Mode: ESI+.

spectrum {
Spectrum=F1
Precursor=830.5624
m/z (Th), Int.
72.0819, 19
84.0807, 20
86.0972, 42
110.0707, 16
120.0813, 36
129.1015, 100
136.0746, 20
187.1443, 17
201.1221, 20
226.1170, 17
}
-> Low-mass fragments fit 110.0707 C5H8N3+, 84.0807 C5H10N+. Often a marker: 110.0707 (histidine immonium), 84.0807 (lysine or pipecolate immonium); isomers are possible. It comes off at 4.0 min.

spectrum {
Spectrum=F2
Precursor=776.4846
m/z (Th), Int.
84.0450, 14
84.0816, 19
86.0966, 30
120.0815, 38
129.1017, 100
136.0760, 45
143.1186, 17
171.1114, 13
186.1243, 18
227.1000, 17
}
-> Low-mass fragments fit 86.0966 C5H12N+, 84.0450 C4H6NO+. Often a marker: 86.0966 (leucine or isoleucine immonium); isomers are possible. It comes off at 4.1 min.

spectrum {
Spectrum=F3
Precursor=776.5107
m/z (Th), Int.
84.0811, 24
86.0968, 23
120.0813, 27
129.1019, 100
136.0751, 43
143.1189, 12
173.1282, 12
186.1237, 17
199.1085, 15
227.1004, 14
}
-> Low-mass fragments fit 86.0968 C5H12N+, 84.0811 C5H10N+. Often a marker: 86.0968 (leucine or isoleucine immonium), 84.0811 (lysine or pipecolate immonium); isomers are possible. It comes off at 4.1 min.

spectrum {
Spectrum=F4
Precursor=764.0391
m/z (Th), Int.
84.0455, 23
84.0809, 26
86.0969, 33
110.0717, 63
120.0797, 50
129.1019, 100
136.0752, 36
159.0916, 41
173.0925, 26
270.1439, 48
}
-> Low-mass fragments fit 86.0969 C5H12N+, 84.0809 C5H10N+. Often a marker: 86.0969 (leucine or isoleucine immonium), 84.0809 (lysine or pipecolate immonium); isomers are possible. It comes off at 4.1 min.

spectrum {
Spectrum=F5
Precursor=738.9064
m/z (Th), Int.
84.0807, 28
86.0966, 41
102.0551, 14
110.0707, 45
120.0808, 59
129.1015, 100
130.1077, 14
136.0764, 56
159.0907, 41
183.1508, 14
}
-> Low-mass fragments fit 110.0707 C5H8N3+, 102.0551 C4H8NO2+, 86.0966 C5H12N+, 84.0807 C5H10N+. Often a marker: 110.0707 (histidine immonium), 86.0966 (leucine or isoleucine immonium), 84.0807 (lysine or pipecolate immonium); isomers are possible. It comes off at 4.1 min.

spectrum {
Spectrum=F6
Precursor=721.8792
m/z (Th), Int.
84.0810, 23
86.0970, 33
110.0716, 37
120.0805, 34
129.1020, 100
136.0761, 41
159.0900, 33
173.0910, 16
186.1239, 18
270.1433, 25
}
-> Low-mass fragments fit 173.0910 C7H13N2O3+, 86.0970 C5H12N+, 84.0810 C5H10N+. Often a marker: 86.0970 (leucine or isoleucine immonium), 84.0810 (lysine or pipecolate immonium); isomers are possible. It comes off at 4.1 min.

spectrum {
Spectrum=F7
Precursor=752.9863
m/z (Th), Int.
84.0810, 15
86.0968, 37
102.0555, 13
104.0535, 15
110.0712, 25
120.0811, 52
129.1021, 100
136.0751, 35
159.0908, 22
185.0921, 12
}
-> Low-mass fragments fit 110.0712 C5H8N3+, 102.0555 C4H8NO2+, 86.0968 C5H12N+, 84.0810 C5H10N+. Often a marker: 110.0712 (histidine immonium), 86.0968 (leucine or isoleucine immonium), 84.0810 (lysine or pipecolate immonium); isomers are possible. It comes off at 4.1 min.

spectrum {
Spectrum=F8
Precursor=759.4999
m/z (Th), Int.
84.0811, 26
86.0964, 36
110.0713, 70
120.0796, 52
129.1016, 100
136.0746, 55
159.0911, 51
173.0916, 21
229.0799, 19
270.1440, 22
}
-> Low-mass fragments fit 173.0916 C7H13N2O3+, 86.0964 C5H12N+, 84.0811 C5H10N+. Often a marker: 86.0964 (leucine or isoleucine immonium), 84.0811 (lysine or pipecolate immonium); isomers are possible. It comes off at 4.1 min.

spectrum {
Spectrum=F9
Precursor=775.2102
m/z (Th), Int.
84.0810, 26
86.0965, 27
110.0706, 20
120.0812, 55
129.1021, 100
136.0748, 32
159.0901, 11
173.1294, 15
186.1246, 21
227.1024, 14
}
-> Low-mass fragments fit 110.0706 C5H8N3+, 86.0965 C5H12N+, 84.0810 C5H10N+. Often a marker: 110.0706 (histidine immonium), 86.0965 (leucine or isoleucine immonium), 84.0810 (lysine or pipecolate immonium); isomers are possible. It comes off at 4.2 min.

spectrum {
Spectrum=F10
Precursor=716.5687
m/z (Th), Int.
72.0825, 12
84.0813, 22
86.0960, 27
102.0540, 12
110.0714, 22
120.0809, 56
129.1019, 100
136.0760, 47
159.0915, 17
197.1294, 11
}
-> Low-mass fragments fit 102.0540 C4H8NO2+, 86.0960 C5H12N+, 84.0813 C5H10N+. Often a marker: 86.0960 (leucine or isoleucine immonium), 84.0813 (lysine or pipecolate immonium); isomers are possible. It comes off at 4.2 min.

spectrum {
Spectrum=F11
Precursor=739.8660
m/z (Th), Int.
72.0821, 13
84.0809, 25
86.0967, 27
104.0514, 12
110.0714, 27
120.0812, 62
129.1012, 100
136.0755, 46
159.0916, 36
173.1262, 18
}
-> Low-mass fragments fit 86.0967 C5H12N+, 84.0809 C5H10N+. Often a marker: 86.0967 (leucine or isoleucine immonium), 84.0809 (lysine or pipecolate immonium); isomers are possible. It comes off at 4.2 min.

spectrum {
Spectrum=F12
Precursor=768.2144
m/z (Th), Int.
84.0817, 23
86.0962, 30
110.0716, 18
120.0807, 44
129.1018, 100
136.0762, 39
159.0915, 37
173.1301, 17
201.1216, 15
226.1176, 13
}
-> Low-mass fragments fit 86.0962 C5H12N+. Often a marker: 86.0962 (leucine or isoleucine immonium); isomers are possible. It comes off at 4.2 min.

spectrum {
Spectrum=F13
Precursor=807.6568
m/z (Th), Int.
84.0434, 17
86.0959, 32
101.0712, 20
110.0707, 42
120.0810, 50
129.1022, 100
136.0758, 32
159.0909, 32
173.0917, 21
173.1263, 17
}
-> Low-mass fragments fit 173.0917 C7H13N2O3+, 110.0707 C5H8N3+, 101.0712 C4H9N2O+, 86.0959 C5H12N+. Often a marker: 110.0707 (histidine immonium), 86.0959 (leucine or isoleucine immonium); isomers are possible. It comes off at 4.2 min.

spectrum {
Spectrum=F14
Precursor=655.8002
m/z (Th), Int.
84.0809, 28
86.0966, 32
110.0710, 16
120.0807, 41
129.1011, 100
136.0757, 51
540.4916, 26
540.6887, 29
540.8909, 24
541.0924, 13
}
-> Low-mass fragments fit 110.0710 C5H8N3+, 86.0966 C5H12N+, 84.0809 C5H10N+. Often a marker: 110.0710 (histidine immonium), 86.0966 (leucine or isoleucine immonium), 84.0809 (lysine or pipecolate immonium); isomers are possible. It comes off at 4.2 min.

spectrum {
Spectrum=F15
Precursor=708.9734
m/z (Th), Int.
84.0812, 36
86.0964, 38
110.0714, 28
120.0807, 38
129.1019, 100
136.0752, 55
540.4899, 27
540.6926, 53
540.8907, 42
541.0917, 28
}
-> Low-mass fragments fit 86.0964 C5H12N+, 84.0812 C5H10N+. Often a marker: 86.0964 (leucine or isoleucine immonium), 84.0812 (lysine or pipecolate immonium); isomers are possible. It comes off at 4.2 min.

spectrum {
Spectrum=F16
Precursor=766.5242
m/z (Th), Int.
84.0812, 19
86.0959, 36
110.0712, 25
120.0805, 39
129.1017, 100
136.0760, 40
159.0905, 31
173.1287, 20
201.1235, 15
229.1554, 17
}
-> Low-mass fragments fit 110.0712 C5H8N3+, 86.0959 C5H12N+, 84.0812 C5H10N+. Often a marker: 110.0712 (histidine immonium), 86.0959 (leucine or isoleucine immonium), 84.0812 (lysine or pipecolate immonium); isomers are possible. It comes off at 4.2 min.

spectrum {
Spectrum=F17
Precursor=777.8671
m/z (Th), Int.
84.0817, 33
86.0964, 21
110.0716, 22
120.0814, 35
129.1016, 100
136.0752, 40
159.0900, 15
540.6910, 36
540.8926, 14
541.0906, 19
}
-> Low-mass fragments fit 86.0964 C5H12N+. Often a marker: 86.0964 (leucine or isoleucine immonium); isomers are possible. It comes off at 4.2 min.

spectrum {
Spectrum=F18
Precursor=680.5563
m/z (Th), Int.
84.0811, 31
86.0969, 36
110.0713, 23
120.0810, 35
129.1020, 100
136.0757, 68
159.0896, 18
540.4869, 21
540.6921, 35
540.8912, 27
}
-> Low-mass fragments fit 86.0969 C5H12N+, 84.0811 C5H10N+. Often a marker: 86.0969 (leucine or isoleucine immonium), 84.0811 (lysine or pipecolate immonium); isomers are possible. It comes off at 4.2 min.

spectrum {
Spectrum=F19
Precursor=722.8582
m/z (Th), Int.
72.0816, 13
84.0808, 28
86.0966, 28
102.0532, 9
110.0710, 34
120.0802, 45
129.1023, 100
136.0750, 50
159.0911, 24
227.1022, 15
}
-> Low-mass fragments fit 110.0710 C5H8N3+, 86.0966 C5H12N+, 84.0808 C5H10N+. Often a marker: 110.0710 (histidine immonium), 86.0966 (leucine or isoleucine immonium), 84.0808 (lysine or pipecolate immonium); isomers are possible. It comes off at 4.2 min.

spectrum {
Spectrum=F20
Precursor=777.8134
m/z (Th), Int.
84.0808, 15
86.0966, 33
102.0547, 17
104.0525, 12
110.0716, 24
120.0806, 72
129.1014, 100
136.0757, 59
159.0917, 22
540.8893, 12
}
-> Low-mass fragments fit 102.0547 C4H8NO2+, 86.0966 C5H12N+, 84.0808 C5H10N+. Often a marker: 86.0966 (leucine or isoleucine immonium), 84.0808 (lysine or pipecolate immonium); isomers are possible. It comes off at 4.2 min.

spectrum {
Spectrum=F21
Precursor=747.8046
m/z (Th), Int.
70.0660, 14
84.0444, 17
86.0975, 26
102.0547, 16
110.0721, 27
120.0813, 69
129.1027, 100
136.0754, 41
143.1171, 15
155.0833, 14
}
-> Low-mass fragments fit 102.0547 C4H8NO2+, 84.0444 C4H6NO+. Often a marker: 84.0444 (glutamate or glutamine fragment); isomers are possible. Tentative formulas, best first: C50H103N2O+, score 0.19. It comes off at 4.2 min.

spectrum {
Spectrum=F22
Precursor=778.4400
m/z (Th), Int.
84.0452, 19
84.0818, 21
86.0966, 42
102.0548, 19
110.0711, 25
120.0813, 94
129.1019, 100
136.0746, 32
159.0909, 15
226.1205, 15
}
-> Low-mass fragments fit 110.0711 C5H8N3+, 102.0548 C4H8NO2+, 86.0966 C5H12N+. Often a marker: 110.0711 (histidine immonium), 86.0966 (leucine or isoleucine immonium); isomers are possible. It comes off at 4.3 min.

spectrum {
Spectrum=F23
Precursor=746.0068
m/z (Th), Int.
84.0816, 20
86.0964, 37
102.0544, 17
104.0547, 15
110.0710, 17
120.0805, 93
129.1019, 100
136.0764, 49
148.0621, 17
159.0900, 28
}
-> Low-mass fragments fit 110.0710 C5H8N3+, 102.0544 C4H8NO2+, 86.0964 C5H12N+. Often a marker: 110.0710 (histidine immonium), 86.0964 (leucine or isoleucine immonium); isomers are possible. It comes off at 4.3 min.

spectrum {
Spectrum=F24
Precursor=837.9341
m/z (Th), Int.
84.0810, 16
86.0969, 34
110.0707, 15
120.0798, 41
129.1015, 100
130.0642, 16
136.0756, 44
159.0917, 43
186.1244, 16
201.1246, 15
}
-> Low-mass fragments fit 130.0642 C9H8N+, 110.0707 C5H8N3+, 86.0969 C5H12N+, 84.0810 C5H10N+. Often a marker: 130.0642 (indole methylene), 86.0969 (leucine or isoleucine immonium), 84.0810 (lysine or pipecolate immonium); isomers are possible. It comes off at 4.3 min.

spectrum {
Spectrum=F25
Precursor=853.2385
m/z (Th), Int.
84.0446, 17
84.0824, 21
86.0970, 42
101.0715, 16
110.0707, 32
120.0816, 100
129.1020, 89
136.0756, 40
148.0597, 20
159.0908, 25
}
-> Low-mass fragments fit 110.0707 C5H8N3+, 101.0715 C4H9N2O+, 86.0970 C5H12N+, 84.0446 C4H6NO+. Often a marker: 110.0707 (histidine immonium), 86.0970 (leucine or isoleucine immonium), 84.0446 (glutamate or glutamine fragment); isomers are possible. It comes off at 4.3 min.

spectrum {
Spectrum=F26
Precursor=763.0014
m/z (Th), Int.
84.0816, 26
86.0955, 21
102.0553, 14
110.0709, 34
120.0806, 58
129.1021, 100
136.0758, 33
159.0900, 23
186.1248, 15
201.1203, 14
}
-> Low-mass fragments fit 110.0709 C5H8N3+, 102.0553 C4H8NO2+. Often a marker: 110.0709 (histidine immonium); isomers are possible. It comes off at 4.3 min.

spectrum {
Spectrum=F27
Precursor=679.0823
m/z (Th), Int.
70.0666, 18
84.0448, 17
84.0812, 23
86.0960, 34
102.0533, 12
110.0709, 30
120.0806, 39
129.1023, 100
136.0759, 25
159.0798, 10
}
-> Low-mass fragments fit 110.0709 C5H8N3+, 86.0960 C5H12N+, 84.0812 C5H10N+, 84.0448 C4H6NO+. Often a marker: 110.0709 (histidine immonium), 86.0960 (leucine or isoleucine immonium), 84.0812 (lysine or pipecolate immonium); isomers are possible. It comes off at 4.3 min.

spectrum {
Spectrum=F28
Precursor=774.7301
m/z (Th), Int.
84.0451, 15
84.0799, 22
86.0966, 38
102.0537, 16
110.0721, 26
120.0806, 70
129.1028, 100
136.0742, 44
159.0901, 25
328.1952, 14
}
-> Low-mass fragments fit 86.0966 C5H12N+, 84.0799 C5H10N+, 84.0451 C4H6NO+. Often a marker: 86.0966 (leucine or isoleucine immonium), 84.0799 (lysine or pipecolate immonium); isomers are possible. It comes off at 4.3 min.

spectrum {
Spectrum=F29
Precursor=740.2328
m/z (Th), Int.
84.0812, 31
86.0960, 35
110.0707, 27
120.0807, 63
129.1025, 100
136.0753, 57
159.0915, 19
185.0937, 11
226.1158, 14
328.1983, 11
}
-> Low-mass fragments fit 110.0707 C5H8N3+, 86.0960 C5H12N+, 84.0812 C5H10N+. Often a marker: 110.0707 (histidine immonium), 86.0960 (leucine or isoleucine immonium), 84.0812 (lysine or pipecolate immonium); isomers are possible. It comes off at 4.3 min.

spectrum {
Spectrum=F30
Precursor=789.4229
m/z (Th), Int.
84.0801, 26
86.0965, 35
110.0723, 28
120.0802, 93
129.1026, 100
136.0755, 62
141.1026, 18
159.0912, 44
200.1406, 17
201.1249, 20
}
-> Low-mass fragments fit 141.1026 C7H13N2O+, 86.0965 C5H12N+, 84.0801 C5H10N+. Often a marker: 86.0965 (leucine or isoleucine immonium), 84.0801 (lysine or pipecolate immonium); isomers are possible. It comes off at 4.3 min.

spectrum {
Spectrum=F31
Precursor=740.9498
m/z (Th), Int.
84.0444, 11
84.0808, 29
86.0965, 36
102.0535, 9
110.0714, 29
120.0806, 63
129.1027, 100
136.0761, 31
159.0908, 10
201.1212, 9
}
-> Low-mass fragments fit 86.0965 C5H12N+, 84.0808 C5H10N+, 84.0444 C4H6NO+. Often a marker: 86.0965 (leucine or isoleucine immonium), 84.0808 (lysine or pipecolate immonium); isomers are possible. It comes off at 4.3 min.

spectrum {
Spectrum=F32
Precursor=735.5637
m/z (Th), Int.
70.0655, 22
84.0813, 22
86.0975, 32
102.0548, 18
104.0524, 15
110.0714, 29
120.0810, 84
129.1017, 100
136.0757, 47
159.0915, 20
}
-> Low-mass fragments fit 102.0548 C4H8NO2+, 84.0813 C5H10N+, 70.0655 C4H8N+. Often a marker: 84.0813 (lysine or pipecolate immonium), 70.0655 (proline immonium); isomers are possible. It comes off at 4.4 min.

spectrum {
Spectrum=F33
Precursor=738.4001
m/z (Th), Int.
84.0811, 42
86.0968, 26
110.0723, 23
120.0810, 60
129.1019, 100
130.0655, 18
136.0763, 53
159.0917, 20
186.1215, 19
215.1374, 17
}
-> Low-mass fragments fit 130.0655 C9H8N+, 86.0968 C5H12N+, 84.0811 C5H10N+. Often a marker: 130.0655 (indole methylene), 86.0968 (leucine or isoleucine immonium), 84.0811 (lysine or pipecolate immonium); isomers are possible. It comes off at 4.4 min.

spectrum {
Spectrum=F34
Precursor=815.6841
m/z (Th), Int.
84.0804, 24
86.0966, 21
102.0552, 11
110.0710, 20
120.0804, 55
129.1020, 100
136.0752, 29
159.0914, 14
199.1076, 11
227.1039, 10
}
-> Low-mass fragments fit 110.0710 C5H8N3+, 102.0552 C4H8NO2+, 86.0966 C5H12N+, 84.0804 C5H10N+. Often a marker: 110.0710 (histidine immonium), 86.0966 (leucine or isoleucine immonium), 84.0804 (lysine or pipecolate immonium); isomers are possible. It comes off at 4.4 min.

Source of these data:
Sample origin: Homo sapiens
MS platform: impact
Study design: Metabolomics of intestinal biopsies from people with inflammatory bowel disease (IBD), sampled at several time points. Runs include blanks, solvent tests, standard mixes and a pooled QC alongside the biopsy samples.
Material: intestinal biopsy
Clinical group: inflammatory bowel disease
Accession: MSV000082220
